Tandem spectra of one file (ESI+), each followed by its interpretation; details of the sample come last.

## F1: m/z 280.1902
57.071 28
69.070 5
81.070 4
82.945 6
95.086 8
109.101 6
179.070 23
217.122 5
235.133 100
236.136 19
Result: C16H26NO3+; most likely C16H22O3 as [M+NH4]+. No structure assigned. Confidence 0.85. Retention time: 4.6 min.
Assigned peaks: 235.133 = C14H19O3+ loss of C2H7N; 217.122 = C14H17O2+ loss of C2H9NO; 179.070 = C10H11O3+; 109.101 = C8H13+; 95.086 = C7H11+; 81.070 = C6H9+; 69.070 = C5H9+; 57.071 = C4H9+

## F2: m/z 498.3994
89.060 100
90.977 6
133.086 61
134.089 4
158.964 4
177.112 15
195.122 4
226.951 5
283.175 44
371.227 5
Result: Tentative composition C25H56NO8+. Confidence 0.67. Retention time: 4.6 min.
Assigned peaks: 283.175 = C12H27O7+; 177.112 = C8H17O4+; 133.086 = C6H13O3+; 89.060 = C4H9O2+
Structure candidates for C25H52O8 [M+NH4]+, most likely first: OCCCCCCCCCCCCCOCCOCCOCCOCCOCCOCCO (in silico) (9%); CCCCCCCCCCCC(O)COCCOCCOCCOCCOCCOCCO (in silico) (3%); none of these (88%)

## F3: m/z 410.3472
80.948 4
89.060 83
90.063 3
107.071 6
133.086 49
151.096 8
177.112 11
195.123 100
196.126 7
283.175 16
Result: C21H48NO6+; most likely C21H44O6 as [M+NH4]+. No structure assigned. Confidence 0.82. Retention time: 4.6 min.
Assigned peaks: 195.123 = C8H19O5+; 151.096 = C6H15O4+; 107.071 = C4H11O3+

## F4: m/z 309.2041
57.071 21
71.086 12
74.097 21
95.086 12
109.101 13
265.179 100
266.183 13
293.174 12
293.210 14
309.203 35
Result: Fragments with one fitting formula: 109.101 C8H13+, 95.086 C7H11+, 74.097 C4H12N+. No formula scored well. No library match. Retention time: 4.6 min.

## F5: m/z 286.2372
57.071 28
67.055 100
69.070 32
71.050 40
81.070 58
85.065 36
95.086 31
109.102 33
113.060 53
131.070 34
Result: C16H32NO3+; most likely C16H28O3 as [M+NH4]+. No structure assigned. Confidence 0.84. Retention time: 4.6 min.
Assigned peaks: 131.070 = C6H11O3+; 113.060 = C6H9O2+; 109.102 = C8H13+; 95.086 = C7H11+; 85.065 = C5H9O+; 81.070 = C6H9+; 71.050 = C4H7O+; 69.070 = C5H9+; 67.055 = C5H7+; 57.071 = C4H9+

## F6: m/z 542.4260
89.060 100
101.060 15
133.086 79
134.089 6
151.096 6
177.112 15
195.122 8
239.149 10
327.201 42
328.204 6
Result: C27H60NO9+; most likely C27H56O9 as [M+NH4]+. No structure assigned. Confidence 0.81. Retention time: 4.6 min.
Assigned peaks: 327.201 = C14H31O8+; 239.149 = C10H23O6+; 195.122 = C8H19O5+; 177.112 = C8H17O4+; 151.096 = C6H15O4+; 133.086 = C6H13O3+; 101.060 = C5H9O2+; 89.060 = C4H9O2+
Structure candidates for C27H56O9 [M+NH4]+, most likely first: CCCCCCCCCCCOCCOCCOCCOCCOCCOCCOCCOCCO (13%); none of these (87%)

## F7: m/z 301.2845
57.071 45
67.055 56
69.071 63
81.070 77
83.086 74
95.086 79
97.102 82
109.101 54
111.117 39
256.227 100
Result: Losses from the precursor: C2H7N to 256.227. Fragments with one fitting formula: 111.117 C8H15+, 97.102 C7H13+, 95.086 C7H11+, 83.086 C6H11+, 81.070 C6H9+. Ranked ion formulas (unconfirmed): C17H37N2O2+ (67% of fragment height). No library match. Retention time: 4.7 min.

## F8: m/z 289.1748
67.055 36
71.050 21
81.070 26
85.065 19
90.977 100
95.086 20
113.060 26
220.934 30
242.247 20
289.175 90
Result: Fragments with one fitting formula: 113.060 C6H9O2+, 95.086 C7H11+, 85.065 C5H9O+, 81.070 C6H9+, 71.050 C4H7O+. No formula scored well. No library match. Retention time: 4.7 min.

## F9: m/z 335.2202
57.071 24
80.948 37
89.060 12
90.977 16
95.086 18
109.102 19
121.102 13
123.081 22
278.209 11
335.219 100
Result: Fragments with one fitting formula: 123.081 C8H11O+, 121.102 C9H13+, 109.102 C8H13+, 95.086 C7H11+, 89.060 C4H9O2+. Possible markers: 89.060 (polyethylene glycol unit). No formula scored well. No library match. Retention time: 4.7 min.

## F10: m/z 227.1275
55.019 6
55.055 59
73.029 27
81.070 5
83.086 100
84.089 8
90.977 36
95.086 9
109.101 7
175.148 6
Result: Tentatively 1,6-Bis(acryloyloxy)hexane, C=CC(=O)OCCCCCCOC(=O)C=C or a related isomer (C12H18O4, [M+H]+). Confidence 0.51. Retention time: 4.7 min.
Assigned peaks: 109.101 = C8H13+; 95.086 = C7H11+; 83.086 = C6H11+; 81.070 = C6H9+; 73.029 = C3H5O2+; 55.055 = C4H7+; 55.019 = C3H3O+
Structure candidates for C12H18O4 [M+H]+, most likely first: 1,6-Bis(acryloyloxy)hexane, C=CC(=O)OCCCCCCOC(=O)C=C (20%); (3-methyl-5-prop-2-enoyloxypentyl) prop-2-enoate, C=CC(=O)OCCC(C)CCOC(=O)C=C (4%); none of these (76%)

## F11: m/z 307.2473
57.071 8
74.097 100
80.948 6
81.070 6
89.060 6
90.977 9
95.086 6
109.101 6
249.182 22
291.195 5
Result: Composition C16H35O5+; not identified further. This scan alone may not settle the call. Some main peaks are unassigned, so the spectrum may be mixed. Retention time: 4.7 min.

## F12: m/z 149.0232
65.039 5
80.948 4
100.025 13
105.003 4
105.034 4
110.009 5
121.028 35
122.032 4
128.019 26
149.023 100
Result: Composition C8H5O3+; not identified further. Retention time: 4.7 min.

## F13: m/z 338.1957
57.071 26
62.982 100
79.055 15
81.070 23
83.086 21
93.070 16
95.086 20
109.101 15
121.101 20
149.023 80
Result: Tentative composition C18H28NO5+. Confidence 0.84. Retention time: 4.7 min.
Assigned peaks: 149.023 = C8H5O3+; 121.101 = C9H13+; 109.101 = C8H13+; 95.086 = C7H11+; 93.070 = C7H9+; 83.086 = C6H11+; 81.070 = C6H9+; 79.055 = C6H7+; 57.071 = C4H9+

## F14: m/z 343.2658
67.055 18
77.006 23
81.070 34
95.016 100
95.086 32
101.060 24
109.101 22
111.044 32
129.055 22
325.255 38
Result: C20H39O2S+; most likely C20H38O2S as [M+H]+. No structure assigned. This scan alone may not settle the call. Confidence 0.71. Retention time: 4.7 min.
Assigned peaks: 111.044 = C6H7O2+; 109.101 = C8H13+; 101.060 = C5H9O2+; 95.086 = C7H11+; 95.016 = C2H7O2S+; 81.070 = C6H9+; 77.006 = C2H5OS+; 67.055 = C5H7+
Structure candidates for C20H38O2S [M+H]+, most likely first: CCCCCC=CCC=CCCCCCCCCS(=O)CCO (in silico) (11%); none of these (89%)

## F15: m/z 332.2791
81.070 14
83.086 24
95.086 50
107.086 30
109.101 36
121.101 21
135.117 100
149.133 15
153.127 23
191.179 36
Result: C18H38NO4+; most likely C18H34O4 as [M+NH4]+. No structure assigned. Confidence 0.87. Retention time: 4.7 min.
Assigned peaks: 153.127 = C10H17O+; 149.133 = C11H17+; 135.117 = C10H15+; 121.101 = C9H13+; 109.101 = C8H13+; 107.086 = C8H11+; 95.086 = C7H11+; 83.086 = C6H11+; 81.070 = C6H9+
Structure candidates for C18H34O4 [M+NH4]+, most likely first: CC(C)CC(C)(C#CC(C)(CC(C)C)OCCO)OCCO (29%); none of these (71%)

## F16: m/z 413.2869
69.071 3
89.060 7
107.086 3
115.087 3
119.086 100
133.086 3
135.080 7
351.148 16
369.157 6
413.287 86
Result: C21H42NaO6+; most likely C21H42O6 as [M+Na]+. No structure assigned. Class: Fatty Acyls. This ion alone may not settle the call. Confidence 0.80. Retention time: 4.7 min.
Assigned peaks: 413.287 = precursor; 135.080 = C9H11O+; 119.086 = C9H11+

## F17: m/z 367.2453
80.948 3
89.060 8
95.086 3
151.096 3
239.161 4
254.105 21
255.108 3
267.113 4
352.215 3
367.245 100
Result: Tentative composition C19H36NaO5+. This ion alone may not settle the call. Retention time: 4.7 min.

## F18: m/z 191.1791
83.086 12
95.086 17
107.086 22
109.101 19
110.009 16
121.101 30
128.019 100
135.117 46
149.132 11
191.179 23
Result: Tentative composition C14H23+. Confidence 0.80. Retention time: 4.8 min.
Assigned peaks: 191.179 = precursor; 149.132 = C11H17+ loss of C3H6; 135.117 = C10H15+ loss of C4H8; 121.101 = C9H13+ loss of C5H10; 109.101 = C8H13+ loss of C6H10; 107.086 = C8H11+ loss of C6H12; 95.086 = C7H11+ loss of C7H12; 83.086 = C6H11+

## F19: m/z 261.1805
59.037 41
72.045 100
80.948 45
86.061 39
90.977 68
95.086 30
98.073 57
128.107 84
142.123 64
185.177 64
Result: C12H25N2O4+; most likely C12H24N2O4 as [M+H]+. No structure assigned. Confidence 0.86. Retention time: 4.8 min.
Assigned peaks: 142.123 = C8H16NO+; 128.107 = C7H14NO+; 95.086 = C7H11+; 86.061 = C4H8NO+; 72.045 = C3H6NO+

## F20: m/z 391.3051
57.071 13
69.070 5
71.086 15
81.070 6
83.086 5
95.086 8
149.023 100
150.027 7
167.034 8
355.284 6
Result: C21H43O6+; most likely C21H42O6 as [M+H]+. No structure assigned. Retention time: 4.8 min.

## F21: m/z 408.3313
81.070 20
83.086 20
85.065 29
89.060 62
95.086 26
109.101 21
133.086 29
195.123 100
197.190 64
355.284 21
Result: C21H46NO6+; most likely C21H42O6 as [M+NH4]+. No structure assigned. This scan alone may not settle the call. Confidence 0.90. Retention time: 4.8 min.
Assigned peaks: 197.190 = C13H25O+; 195.123 = C8H19O5+; 109.101 = C8H13+; 95.086 = C7H11+; 85.065 = C5H9O+; 83.086 = C6H11+; 81.070 = C6H9+

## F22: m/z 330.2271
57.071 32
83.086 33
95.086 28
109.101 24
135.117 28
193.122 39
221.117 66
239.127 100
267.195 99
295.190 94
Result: C17H32NO5+; most likely C17H28O5 as [M+NH4]+. No structure assigned. Confidence 0.91. Retention time: 4.8 min.
Assigned peaks: 295.190 = C17H27O4+ loss of H2O + NH3; 267.195 = C16H27O3+ loss of CH5NO2; 135.117 = C10H15+; 109.101 = C8H13+; 95.086 = C7H11+; 83.086 = C6H11+; 57.071 = C4H9+

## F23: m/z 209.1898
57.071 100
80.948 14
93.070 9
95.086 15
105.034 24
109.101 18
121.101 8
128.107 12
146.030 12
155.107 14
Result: C14H25O+; most likely C14H24O as [M+H]+. No structure assigned. Confidence 0.81. Retention time: 4.8 min.
Assigned peaks: 121.101 = C9H13+ loss of C5H12O; 109.101 = C8H13+; 95.086 = C7H11+; 93.070 = C7H9+; 57.071 = C4H9+

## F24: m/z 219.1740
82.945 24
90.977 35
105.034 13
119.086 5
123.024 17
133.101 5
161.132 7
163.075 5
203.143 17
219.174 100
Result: Composition C15H23O+; not identified further. Retention time: 4.8 min.

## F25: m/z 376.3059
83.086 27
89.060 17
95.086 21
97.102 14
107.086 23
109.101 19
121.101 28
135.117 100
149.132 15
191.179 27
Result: C20H42NO5+; most likely C20H38O5 as [M+NH4]+. No structure assigned. Confidence 0.84. Retention time: 4.8 min.
Assigned peaks: 191.179 = C14H23+; 149.132 = C11H17+; 135.117 = C10H15+; 121.101 = C9H13+; 109.101 = C8H13+; 107.086 = C8H11+; 97.102 = C7H13+; 95.086 = C7H11+; 83.086 = C6H11+

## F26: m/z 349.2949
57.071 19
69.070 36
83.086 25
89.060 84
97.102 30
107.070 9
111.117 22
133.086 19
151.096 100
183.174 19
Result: Tentatively 2-[2-[2-(2-undecoxyethoxy)ethoxy]ethoxy]ethanol, CCCCCCCCCCCOCCOCCOCCOCCO or a related isomer (C19H40O5, [M+H]+). Confidence 0.51. Retention time: 4.8 min.
Assigned peaks: 183.174 = C12H23O+; 151.096 = C6H15O4+; 111.117 = C8H15+; 107.070 = C4H11O3+; 97.102 = C7H13+; 83.086 = C6H11+; 69.070 = C5H9+; 57.071 = C4H9+

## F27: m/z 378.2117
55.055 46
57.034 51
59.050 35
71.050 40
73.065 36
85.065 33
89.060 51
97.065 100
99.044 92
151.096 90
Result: C17H32NO8+; most likely C17H28O8 as [M+NH4]+. No structure assigned. Confidence 0.78. Retention time: 4.9 min.
Assigned peaks: 151.096 = C6H15O4+; 99.044 = C5H7O2+; 97.065 = C6H9O+; 89.060 = C4H9O2+; 85.065 = C5H9O+; 73.065 = C4H9O+; 71.050 = C4H7O+; 59.050 = C3H7O+; 57.034 = C3H5O+; 55.055 = C4H7+
Structure candidates for C17H28O8 [M+NH4]+, most likely first: C(OCC(COCC1CO1)(COCC1CO1)COCC1CO1)C1CO1 (37%); none of these (63%)

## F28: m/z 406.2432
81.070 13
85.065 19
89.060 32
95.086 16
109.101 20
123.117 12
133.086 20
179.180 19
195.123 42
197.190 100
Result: C19H36NO8+; most likely C19H32O8 as [M+NH4]+. No structure assigned. Confidence 0.86. Retention time: 4.9 min.
Assigned peaks: 197.190 = C13H25O+; 195.123 = C8H19O5+; 179.180 = C13H23+; 133.086 = C6H13O3+; 123.117 = C9H15+; 109.101 = C8H13+; 95.086 = C7H11+; 89.060 = C4H9O2+; 85.065 = C5H9O+; 81.070 = C6H9+

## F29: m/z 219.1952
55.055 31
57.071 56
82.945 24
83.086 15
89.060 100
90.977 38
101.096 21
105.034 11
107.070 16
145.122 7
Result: Tentatively 1-[2-(2-butoxyethoxy)ethoxy]butane, CCCCOCCOCCOCCCC (C12H26O3, [M+H]+). Class: Organooxygen compounds. Confidence 0.68. Retention time: 4.9 min.
Assigned peaks: 145.122 = C8H17O2+ loss of C4H10O; 107.070 = C4H11O3+; 101.096 = C6H13O+; 83.086 = C6H11+; 57.071 = C4H9+; 55.055 = C4H7+
Structure candidates for C12H26O3 [M+H]+, most likely first: 1-[2-(2-butoxyethoxy)ethoxy]butane, CCCCOCCOCCOCCCC (68%); none of these (32%)

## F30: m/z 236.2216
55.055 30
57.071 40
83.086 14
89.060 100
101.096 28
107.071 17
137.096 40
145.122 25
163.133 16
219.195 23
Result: Likely 1-[2-(2-butoxyethoxy)ethoxy]butane, CCCCOCCOCCOCCCC (C12H26O3, [M+NH4]+). Class: Organooxygen compounds. Confidence 0.73. Retention time: 4.9 min.
Assigned peaks: 219.195 = C12H27O3+ loss of NH3; 163.133 = C8H19O3+ loss of C4H11N; 107.071 = C4H11O3+; 101.096 = C6H13O+; 83.086 = C6H11+; 57.071 = C4H9+; 55.055 = C4H7+
Structure candidates for C12H26O3 [M+NH4]+, most likely first: 1-[2-(2-butoxyethoxy)ethoxy]butane, CCCCOCCOCCOCCCC (73%); none of these (27%)

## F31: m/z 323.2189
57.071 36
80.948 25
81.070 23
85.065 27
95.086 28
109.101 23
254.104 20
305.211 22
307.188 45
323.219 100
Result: Fragments with one fitting formula: 109.101 C8H13+, 95.086 C7H11+, 85.065 C5H9O+, 81.070 C6H9+. No formula scored well. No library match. Retention time: 4.9 min.

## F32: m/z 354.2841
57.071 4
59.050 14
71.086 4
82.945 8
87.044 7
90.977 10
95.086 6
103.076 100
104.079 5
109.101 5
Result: C17H40NO6+; most likely C17H36O6 as [M+NH4]+. No structure assigned. Class: Organooxygen compounds. Confidence 0.81. Retention time: 4.9 min.
Assigned peaks: 109.101 = C8H13+; 103.076 = C5H11O2+; 95.086 = C7H11+; 87.044 = C4H7O2+; 71.086 = C5H11+; 59.050 = C3H7O+; 57.071 = C4H9+
Structure candidates for C17H36O6 [M+NH4]+, most likely first: CCCCCCOCCOCCOCCOCCOCCOC (15%); none of these (85%)

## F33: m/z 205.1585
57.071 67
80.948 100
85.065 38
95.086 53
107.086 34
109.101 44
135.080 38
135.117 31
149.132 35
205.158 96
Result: Composition C14H21O+; not identified further. Confidence 0.92. Retention time: 4.9 min.
Assigned peaks: 205.158 = precursor; 149.132 = C11H17+ loss of C3H4O; 135.117 = C10H15+ loss of C4H6O; 135.080 = C9H11O+ loss of C5H10; 109.101 = C8H13+ loss of C6H8O; 107.086 = C8H11+ loss of C6H10O; 95.086 = C7H11+; 85.065 = C5H9O+; 57.071 = C4H9+

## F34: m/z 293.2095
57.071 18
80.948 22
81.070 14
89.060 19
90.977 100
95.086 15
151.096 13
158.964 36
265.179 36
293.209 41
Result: Losses from the precursor: C2H4 to 265.179. Fragments with one fitting formula: 95.086 C7H11+, 89.060 C4H9O2+, 81.070 C6H9+. Possible markers: 89.060 (polyethylene glycol unit). No formula scored well. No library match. Retention time: 4.9 min.

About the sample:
Mass spectrometer: Q Exactive
Run type: blank
Study: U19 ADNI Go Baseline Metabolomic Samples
